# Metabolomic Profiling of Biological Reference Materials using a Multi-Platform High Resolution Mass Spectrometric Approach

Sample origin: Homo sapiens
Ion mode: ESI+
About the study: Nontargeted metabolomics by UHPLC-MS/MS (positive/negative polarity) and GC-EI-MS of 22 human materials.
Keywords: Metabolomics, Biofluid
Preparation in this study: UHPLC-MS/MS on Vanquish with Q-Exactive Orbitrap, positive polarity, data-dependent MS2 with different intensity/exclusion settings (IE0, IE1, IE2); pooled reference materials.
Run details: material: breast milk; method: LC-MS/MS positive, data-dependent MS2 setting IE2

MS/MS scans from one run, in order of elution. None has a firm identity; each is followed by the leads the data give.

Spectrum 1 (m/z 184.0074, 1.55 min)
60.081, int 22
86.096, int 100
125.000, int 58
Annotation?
No annotation.

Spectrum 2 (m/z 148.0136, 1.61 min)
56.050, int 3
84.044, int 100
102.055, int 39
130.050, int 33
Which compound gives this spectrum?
Not annotated.

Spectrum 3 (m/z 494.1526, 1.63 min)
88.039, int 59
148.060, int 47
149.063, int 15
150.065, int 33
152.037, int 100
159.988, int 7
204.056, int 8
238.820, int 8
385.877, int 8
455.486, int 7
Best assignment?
Low-mass fragments fit 148.060 C5H10NO4+, 88.039 C3H6NO2+. Candidate ion formulas, none certain: C23H25N3NaO8+ (70% of fragment height).

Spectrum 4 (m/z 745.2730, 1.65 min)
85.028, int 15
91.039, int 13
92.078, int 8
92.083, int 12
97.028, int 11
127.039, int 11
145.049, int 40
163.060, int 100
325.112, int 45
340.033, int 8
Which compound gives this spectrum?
Low-mass fragments fit 163.060 C6H11O5+, 127.039 C6H7O3+, 97.028 C5H5O2+, 91.039 C3H7O3+, 85.028 C4H5O2+. Candidate ion formulas, none certain: C28H50NaO21+ (76% of fragment height).

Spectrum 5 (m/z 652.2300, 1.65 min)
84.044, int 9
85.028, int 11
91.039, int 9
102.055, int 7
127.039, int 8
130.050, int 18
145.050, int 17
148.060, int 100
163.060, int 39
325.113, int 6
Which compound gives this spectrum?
Low-mass fragments fit 163.060 C6H11O5+, 148.060 C5H10NO4+, 145.050 C6H9O4+, 130.050 C5H8NO3+, 127.039 C6H7O3+, 102.055 C4H8NO2+, 91.039 C3H7O3+, 85.028 C4H5O2+, 84.044 C4H6NO+.

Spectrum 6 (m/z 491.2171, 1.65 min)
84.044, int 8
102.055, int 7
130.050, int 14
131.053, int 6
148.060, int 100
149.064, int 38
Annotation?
Low-mass fragments fit 148.060 C5H10NO4+, 130.050 C5H8NO3+, 102.055 C4H8NO2+, 84.044 C4H6NO+.

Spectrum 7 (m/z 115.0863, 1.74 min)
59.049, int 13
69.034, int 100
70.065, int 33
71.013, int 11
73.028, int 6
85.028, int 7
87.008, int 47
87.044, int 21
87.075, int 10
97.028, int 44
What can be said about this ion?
Likely formula C5H10N2O ([M+H]+, ion C5H11N2O+). Class: Carboxylic acids and derivatives.
Assigned peaks: 59.049 C3H7O+ (C2H4N2 lost); 69.034 C4H5O+ (CH6N2 lost); 70.065 C4H8N+ (CH3NO lost)
Possible structures (probability): 3-aminopiperidin-2-one, NC1CCCNC1=O as [M+H]+, p=0.07; Ornithine, NCCCC(N)C(=O)O as [M+H-H2O]+, p=0.05; none of these, p=0.88

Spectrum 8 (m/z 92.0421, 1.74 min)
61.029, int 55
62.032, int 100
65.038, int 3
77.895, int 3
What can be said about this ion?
Composition C3H7O3+; not identified further. What was isolated is the M+1 isotope of that ion.

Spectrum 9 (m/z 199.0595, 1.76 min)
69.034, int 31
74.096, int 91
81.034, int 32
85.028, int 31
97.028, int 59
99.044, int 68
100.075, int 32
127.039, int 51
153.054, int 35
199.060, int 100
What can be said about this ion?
Composition C9H11O5+; not identified further.
Assigned peaks: 69.034 C4H5O+ (C5H6O4 lost); 81.034 C5H5O+ (C4H6O4 lost); 85.028 C4H5O2+ (C5H6O3 lost); 97.028 C5H5O2+ (C4H6O3 lost); 99.044 C5H7O2+ (C4H4O3 lost); 127.039 C6H7O3+ (C3H4O2 lost); 153.054 C8H9O3+ (CH2O2 lost); 199.060 C9H11O5+ precursor

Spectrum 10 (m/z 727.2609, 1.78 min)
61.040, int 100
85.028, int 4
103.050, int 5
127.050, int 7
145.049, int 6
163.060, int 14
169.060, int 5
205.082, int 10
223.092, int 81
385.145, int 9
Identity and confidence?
Candidate ion formulas, none certain: C25H47N2O22+ (91% of fragment height). Under C25H47N2O22+: peaks explained: 385.145 C13H25N2O11+, 223.092 C7H15N2O6+, 205.082 C7H13N2O5+, 169.060 C7H9N2O3+, 163.060 C6H11O5+, 145.049 C6H9O4+, 127.050 C5H7N2O2+, 103.050 C3H7N2O2+, 85.028 C4H5O2+.

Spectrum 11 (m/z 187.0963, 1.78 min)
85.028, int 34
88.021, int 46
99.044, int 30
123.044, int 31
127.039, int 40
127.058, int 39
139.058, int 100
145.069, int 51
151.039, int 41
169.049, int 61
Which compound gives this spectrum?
Best ion formula, uncertain: C9H15O4+.

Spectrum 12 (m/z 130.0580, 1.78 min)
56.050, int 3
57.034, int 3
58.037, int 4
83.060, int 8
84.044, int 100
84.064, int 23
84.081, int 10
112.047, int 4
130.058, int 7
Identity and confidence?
Not annotated.

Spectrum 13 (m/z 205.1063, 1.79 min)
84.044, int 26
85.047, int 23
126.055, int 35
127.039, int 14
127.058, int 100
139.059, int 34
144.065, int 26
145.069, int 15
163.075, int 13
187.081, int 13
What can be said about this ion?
Low-mass fragments fit 144.065 C6H10NO3+, 126.055 C6H8NO2+, 84.044 C4H6NO+.

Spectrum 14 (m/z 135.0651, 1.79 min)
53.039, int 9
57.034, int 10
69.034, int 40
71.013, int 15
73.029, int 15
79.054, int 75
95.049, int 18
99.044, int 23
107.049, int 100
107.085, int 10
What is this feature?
Likely formula C5H10O4 ([M+H]+, ion C5H11O4+).

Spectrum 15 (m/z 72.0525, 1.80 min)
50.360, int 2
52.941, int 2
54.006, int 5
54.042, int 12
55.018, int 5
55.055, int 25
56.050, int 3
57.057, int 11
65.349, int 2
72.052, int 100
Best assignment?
Best ion formula, uncertain: C4H7O+. What was isolated is the M+1 isotope of that ion.

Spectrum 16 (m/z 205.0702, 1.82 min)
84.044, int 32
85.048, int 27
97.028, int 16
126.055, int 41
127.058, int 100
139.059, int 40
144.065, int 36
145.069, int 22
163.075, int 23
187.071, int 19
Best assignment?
Composition C8H13O6+; not identified further. This ion alone may not settle the call. Much of the strong signal is not assigned to this ion.

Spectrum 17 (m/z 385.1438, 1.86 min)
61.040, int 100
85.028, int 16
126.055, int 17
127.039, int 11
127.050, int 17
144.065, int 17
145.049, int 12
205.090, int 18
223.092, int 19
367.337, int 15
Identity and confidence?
Likely formula C13H24N2O11 ([M+H]+, ion C13H25N2O11+). Class: Organooxygen compounds.
Assigned peaks: 85.028 C4H5O2+; 126.055 C6H8NO2+; 127.039 C6H7O3+; 127.050 C5H7N2O2+; 144.065 C6H10NO3+; 145.049 C6H9O4+; 223.092 C7H15N2O6+ (C6H10O5 lost)
Possible structures for C13H24N2O11 [M+H]+ (probability): NC(=O)NC1OC(CO)C(OC2OC(CO)C(O)C(O)C2O)C(O)C1O, p=0.14; none of these, p=0.86

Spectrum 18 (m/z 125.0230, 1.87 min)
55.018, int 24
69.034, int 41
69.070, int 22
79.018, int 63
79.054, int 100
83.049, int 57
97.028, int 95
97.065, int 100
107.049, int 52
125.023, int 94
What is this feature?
Likely formula C6H4O3 ([M+H]+, ion C6H5O3+).

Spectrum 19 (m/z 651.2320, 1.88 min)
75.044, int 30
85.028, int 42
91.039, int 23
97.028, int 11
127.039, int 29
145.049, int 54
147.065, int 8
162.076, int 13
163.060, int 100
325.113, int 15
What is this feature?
Best ion formula, uncertain: C24H43O20+.
Assigned peaks: 75.044 C3H7O2+; 85.028 C4H5O2+; 91.039 C3H7O3+; 97.028 C5H5O2+; 127.039 C6H7O3+; 145.049 C6H9O4+; 147.065 C6H11O4+; 163.060 C6H11O5+; 325.113 C12H21O10+

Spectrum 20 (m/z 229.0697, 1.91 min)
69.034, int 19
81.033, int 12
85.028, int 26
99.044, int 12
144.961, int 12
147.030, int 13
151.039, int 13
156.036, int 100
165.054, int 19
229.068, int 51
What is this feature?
Mass differences fit CH2O2 + H2O to 165.054. Low-mass fragments fit 99.044 C5H7O2+, 85.028 C4H5O2+, 81.033 C5H5O+, 69.034 C4H5O+.

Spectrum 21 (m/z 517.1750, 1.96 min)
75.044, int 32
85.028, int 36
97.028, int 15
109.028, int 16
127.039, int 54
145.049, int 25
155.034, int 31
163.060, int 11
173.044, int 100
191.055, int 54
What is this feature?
Likely formula C19H32O16 ([M+H]+, ion C19H33O16+).
Assigned peaks: 75.044 C3H7O2+; 85.028 C4H5O2+; 97.028 C5H5O2+; 109.028 C6H5O2+; 127.039 C6H7O3+; 145.049 C6H9O4+; 155.034 C7H7O4+; 163.060 C6H11O5+; 173.044 C7H9O5+; 191.055 C7H11O6+

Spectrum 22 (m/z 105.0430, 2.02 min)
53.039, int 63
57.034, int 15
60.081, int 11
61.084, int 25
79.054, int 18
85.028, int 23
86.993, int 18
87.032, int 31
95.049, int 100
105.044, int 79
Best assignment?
Mass differences fit H2O to 87.032. Low-mass fragments fit 57.034 C3H5O+, 53.039 C4H5+.

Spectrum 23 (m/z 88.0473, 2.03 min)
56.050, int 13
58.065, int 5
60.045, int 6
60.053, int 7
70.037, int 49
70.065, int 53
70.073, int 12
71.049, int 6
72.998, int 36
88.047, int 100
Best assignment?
Mass differences fit H2O to 70.037, CO to 60.053.

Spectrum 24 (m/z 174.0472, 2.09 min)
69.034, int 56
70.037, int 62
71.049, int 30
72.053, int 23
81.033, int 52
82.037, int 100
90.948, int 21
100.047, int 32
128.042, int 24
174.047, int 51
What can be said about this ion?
Composition C7H9O5+; not identified further. What was isolated is the M+1 isotope of that ion.

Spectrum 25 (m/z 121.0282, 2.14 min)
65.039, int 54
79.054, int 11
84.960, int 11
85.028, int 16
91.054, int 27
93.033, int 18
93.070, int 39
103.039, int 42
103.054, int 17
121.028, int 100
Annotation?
Composition C7H5O2+; not identified further.

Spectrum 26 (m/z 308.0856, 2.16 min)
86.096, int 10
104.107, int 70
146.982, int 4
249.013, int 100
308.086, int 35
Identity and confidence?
Best ion formula, uncertain: C9H20NNaO7P+. This ion alone may not settle the call.
Assigned peaks: 86.096 C5H12N+; 104.107 C5H14NO+; 146.982 C2H5NaO4P+ (C7H15NO3 lost); 249.013 C6H11NaO7P+ (C3H9N lost); 308.086 C9H20NNaO7P+ precursor

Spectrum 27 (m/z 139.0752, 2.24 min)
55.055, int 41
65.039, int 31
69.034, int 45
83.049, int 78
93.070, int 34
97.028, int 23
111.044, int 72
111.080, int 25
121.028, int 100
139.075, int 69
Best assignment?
Composition C8H11O2+; not identified further.
Assigned peaks: 55.055 C4H7+ (C4H4O2 lost); 65.039 C5H5+ (C3H6O2 lost); 69.034 C4H5O+ (C4H6O lost); 83.049 C5H7O+ (C3H4O lost); 93.070 C7H9+ (CH2O2 lost); 97.028 C5H5O2+ (C3H6 lost); 111.044 C6H7O2+ (C2H4 lost); 111.080 C7H11O+ (CO lost); 139.075 C8H11O2+ precursor

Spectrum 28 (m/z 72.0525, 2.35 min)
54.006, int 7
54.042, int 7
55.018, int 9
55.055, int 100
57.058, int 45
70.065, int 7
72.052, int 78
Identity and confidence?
Best ion formula, uncertain: C4H7O+. What was isolated is the M+1 isotope of that ion.

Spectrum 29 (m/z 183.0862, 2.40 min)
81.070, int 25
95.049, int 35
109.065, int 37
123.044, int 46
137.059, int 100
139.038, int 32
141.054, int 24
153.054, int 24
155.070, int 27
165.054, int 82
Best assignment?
No confident match or formula.

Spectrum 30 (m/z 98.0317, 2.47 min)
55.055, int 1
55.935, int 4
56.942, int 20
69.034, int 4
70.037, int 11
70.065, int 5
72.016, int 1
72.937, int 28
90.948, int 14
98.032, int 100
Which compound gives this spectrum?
Mass differences fit CO to 70.037.
